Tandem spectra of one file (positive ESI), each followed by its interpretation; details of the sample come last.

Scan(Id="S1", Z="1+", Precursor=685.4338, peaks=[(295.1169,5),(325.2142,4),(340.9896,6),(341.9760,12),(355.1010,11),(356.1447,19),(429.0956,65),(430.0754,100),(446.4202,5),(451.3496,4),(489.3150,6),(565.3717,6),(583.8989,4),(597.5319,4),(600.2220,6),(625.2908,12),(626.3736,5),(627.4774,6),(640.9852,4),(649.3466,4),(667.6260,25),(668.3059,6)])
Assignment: Composition C42H63NaO4P+; not identified further. This ion alone may not settle the call. Elutes at 82.8 min.

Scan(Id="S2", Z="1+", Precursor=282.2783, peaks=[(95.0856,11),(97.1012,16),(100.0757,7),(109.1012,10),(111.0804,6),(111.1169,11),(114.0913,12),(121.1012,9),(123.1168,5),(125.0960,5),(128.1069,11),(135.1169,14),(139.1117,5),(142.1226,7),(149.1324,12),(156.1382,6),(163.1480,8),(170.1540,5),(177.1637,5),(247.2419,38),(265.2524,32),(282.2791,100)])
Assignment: Tentatively the lipid FA 18:1 amide (C18H35NO, [M+H]+). Confidence 0.51. Elutes at 82.9 min.
Peak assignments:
- 95.0856 C7H11+
- 97.1012 C7H13+
- 100.0757 C5H10NO+
- 109.1012 C8H13+
- 111.0804 C7H11O+
- 111.1169 C8H15+
- 114.0913 C6H12NO+
- 121.1012 C9H13+
- 123.1168 C9H15+
- 125.0960 C8H13O+
- 128.1069 C7H14NO+
- 135.1169 C10H15+
- 139.1117 C9H15O+
- 142.1226 C8H16NO+
- 149.1324 C11H17+
- 156.1382 C9H18NO+
- 170.1540 C10H20NO+
- 247.2419 C18H31+
- 265.2524 C18H33O+
- 282.2791 C18H36NO+ (precursor)

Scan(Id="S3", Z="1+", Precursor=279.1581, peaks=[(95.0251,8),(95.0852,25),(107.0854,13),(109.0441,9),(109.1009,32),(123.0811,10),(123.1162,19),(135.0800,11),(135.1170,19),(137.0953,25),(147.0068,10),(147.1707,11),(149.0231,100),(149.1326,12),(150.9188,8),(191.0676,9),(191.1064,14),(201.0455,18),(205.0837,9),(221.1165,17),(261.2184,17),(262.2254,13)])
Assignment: Ion C16H23O4+, likely [M+H]+ of C16H22O4; structure open. Confidence 0.92. Elutes at 82.9 min.
Peak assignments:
- 95.0852 C7H11+
- 107.0854 C8H11+
- 109.1009 C8H13+
- 123.0811 C8H11O+
- 123.1162 C9H15+
- 135.0800 C9H11O+
- 135.1170 C10H15+
- 137.0953 C9H13O+
- 149.0231 C8H5O3+
- 149.1326 C11H17+
- 191.1064 C12H15O2+
- 221.1165 C13H17O3+
Structure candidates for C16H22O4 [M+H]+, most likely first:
- Dibutyl phthalate, CCCCOC(=O)c1ccccc1C(=O)OCCCC: 26%
- Diisobutyl phthalate, CC(C)COC(=O)c1ccccc1C(=O)OCC(C)C: 4%
- Dibutyl terephthalate, CCCCOC(=O)c1ccc(C(=O)OCCCC)cc1: 3%
- other: 67%

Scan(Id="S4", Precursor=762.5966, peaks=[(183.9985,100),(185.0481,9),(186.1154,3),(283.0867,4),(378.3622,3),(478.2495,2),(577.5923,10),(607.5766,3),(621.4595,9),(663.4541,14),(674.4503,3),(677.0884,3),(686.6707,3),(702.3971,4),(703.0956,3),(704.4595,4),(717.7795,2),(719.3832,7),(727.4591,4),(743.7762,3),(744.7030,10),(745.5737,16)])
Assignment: Best ion formula, uncertain: C42H85NO8P+. A better scan would help confirm this. Elutes at 83.0 min.

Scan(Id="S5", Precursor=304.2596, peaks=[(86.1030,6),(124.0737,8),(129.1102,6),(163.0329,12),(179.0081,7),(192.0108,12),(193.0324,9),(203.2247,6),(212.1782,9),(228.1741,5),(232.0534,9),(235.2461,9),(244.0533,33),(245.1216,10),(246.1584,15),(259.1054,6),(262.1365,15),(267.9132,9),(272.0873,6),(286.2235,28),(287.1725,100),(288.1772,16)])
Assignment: Composition C18H35NNaO+; not identified further. This ion alone may not settle the call. Much of the strong signal is not assigned to this ion. Elutes at 83.0 min.

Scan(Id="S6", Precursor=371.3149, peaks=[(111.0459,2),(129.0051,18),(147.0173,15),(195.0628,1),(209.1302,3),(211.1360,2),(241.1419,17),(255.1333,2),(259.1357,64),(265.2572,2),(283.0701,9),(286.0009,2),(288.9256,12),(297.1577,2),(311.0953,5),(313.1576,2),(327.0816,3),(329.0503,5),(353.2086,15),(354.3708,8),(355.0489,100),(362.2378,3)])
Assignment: Composition C22H43O4+; not identified further. A better scan would help confirm this. Much of the strong signal is not assigned to this ion. Elutes at 83.1 min.

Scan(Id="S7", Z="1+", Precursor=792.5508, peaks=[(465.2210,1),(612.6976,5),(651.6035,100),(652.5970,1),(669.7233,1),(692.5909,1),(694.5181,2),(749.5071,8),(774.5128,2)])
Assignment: Composition C45H79NO8P+; not identified further. A better scan would help confirm this. Much of the strong signal is not assigned to this ion. Elutes at 83.2 min.

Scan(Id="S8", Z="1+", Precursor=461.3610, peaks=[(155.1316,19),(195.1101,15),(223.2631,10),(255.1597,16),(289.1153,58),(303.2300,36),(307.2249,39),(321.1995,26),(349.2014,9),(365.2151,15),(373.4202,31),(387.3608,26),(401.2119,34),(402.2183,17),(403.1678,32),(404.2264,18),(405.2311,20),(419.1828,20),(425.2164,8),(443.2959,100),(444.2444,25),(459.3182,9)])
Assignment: Best ion formula, uncertain: C29H49O4+. Much of the strong signal is not assigned to this ion. Elutes at 83.2 min.

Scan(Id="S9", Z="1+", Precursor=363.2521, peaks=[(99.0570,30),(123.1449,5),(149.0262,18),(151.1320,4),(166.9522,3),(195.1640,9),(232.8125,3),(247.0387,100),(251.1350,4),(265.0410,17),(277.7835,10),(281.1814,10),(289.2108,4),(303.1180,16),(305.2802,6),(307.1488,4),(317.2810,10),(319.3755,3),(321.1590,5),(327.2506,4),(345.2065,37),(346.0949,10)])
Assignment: Composition C22H35O4+; not identified further. A better scan would help confirm this. Much of the strong signal is not assigned to this ion. Elutes at 83.2 min.

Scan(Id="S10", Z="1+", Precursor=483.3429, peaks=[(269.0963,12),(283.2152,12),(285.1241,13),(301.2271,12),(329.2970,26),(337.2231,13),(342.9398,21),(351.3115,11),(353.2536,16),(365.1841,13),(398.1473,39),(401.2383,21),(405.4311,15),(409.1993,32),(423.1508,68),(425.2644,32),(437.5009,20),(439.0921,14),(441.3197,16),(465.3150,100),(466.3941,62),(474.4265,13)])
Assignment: Best ion formula, uncertain: C29H48NaO4+. A better scan would help confirm this. Elutes at 83.2 min.

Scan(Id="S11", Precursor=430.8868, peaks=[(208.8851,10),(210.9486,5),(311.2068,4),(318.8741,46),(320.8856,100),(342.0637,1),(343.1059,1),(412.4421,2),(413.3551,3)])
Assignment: Ranked ion formulas (unconfirmed): C8H9BrNaO12S+ (score 0.72, explains 64%). The first would be C8H9BrO12S as [M+Na]+. Elutes at 83.3 min.

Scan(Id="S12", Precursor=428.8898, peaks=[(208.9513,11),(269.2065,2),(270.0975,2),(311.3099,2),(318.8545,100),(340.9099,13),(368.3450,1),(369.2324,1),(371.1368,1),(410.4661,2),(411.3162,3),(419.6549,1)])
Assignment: Composition C9H16Cl6O4P+; not identified further. A better scan would help confirm this. Elutes at 83.3 min.

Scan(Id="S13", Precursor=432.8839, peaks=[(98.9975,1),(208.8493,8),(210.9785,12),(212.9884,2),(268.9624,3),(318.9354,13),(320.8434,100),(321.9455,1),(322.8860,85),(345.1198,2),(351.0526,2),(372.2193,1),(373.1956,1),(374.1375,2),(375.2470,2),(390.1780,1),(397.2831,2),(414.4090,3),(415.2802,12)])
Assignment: Reads as inorganic or metal-containing ion. A better scan would help confirm this. Confidence 0.78. Elutes at 83.5 min.

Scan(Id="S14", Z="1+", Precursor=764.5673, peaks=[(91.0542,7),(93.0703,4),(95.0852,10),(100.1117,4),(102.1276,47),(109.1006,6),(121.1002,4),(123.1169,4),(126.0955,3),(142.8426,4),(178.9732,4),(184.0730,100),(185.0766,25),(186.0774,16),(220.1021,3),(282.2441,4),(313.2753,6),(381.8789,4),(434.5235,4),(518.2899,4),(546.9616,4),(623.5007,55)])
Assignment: By mass alone: 109.1006 C8H13+, 102.1276 C6H16N+, 95.0852 C7H11+, 91.0542 C7H7+. Elutes at 83.5 min.

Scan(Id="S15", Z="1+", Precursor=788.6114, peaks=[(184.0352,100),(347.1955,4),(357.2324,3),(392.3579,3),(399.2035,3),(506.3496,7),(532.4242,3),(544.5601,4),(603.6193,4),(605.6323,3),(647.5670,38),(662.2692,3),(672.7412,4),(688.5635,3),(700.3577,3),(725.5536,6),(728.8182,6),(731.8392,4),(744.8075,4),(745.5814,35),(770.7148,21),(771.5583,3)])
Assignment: Best ion formula, uncertain: C44H87NO8P+. A better scan would help confirm this. Elutes at 83.5 min.

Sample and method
Organism: Mus musculus
MS platform: LTQ Orbitrap Velos
Preparation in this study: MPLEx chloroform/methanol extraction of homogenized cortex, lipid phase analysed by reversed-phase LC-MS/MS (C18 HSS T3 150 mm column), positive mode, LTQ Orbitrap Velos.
Strain: C57BL/6J
Treatment: mock (PBS)
Extract: MPLEx chloroform/methanol, lipid phase
Time: 1 days
Method: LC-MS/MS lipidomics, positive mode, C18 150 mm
Material: brain cortex
Dataset: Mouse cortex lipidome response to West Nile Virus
